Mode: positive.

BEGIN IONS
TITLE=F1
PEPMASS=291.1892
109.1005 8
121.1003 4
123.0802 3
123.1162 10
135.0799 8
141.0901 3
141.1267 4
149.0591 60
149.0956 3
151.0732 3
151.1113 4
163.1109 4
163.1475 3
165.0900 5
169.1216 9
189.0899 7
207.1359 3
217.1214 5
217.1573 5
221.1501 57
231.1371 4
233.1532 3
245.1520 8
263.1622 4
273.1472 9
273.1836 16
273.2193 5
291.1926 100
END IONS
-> Small ions: 169.1216 C10H17O2+, 163.1475 C12H19+, 141.1267 C9H17O+, 141.0901 C8H13O2+, 123.1162 C9H15+, 121.1003 C9H13+, 109.1005 C8H13+. No confident formula. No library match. Retention 504 s.

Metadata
Species: Homo sapiens
Acquired on: LTQ Orbitrap Velos
Study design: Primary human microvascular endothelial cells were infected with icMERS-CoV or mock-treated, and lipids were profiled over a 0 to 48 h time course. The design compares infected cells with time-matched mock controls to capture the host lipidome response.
Extract: MPLEx chloroform phase (lipids)
Treatment: icMERS-CoV infection
Time: 48 h
Material: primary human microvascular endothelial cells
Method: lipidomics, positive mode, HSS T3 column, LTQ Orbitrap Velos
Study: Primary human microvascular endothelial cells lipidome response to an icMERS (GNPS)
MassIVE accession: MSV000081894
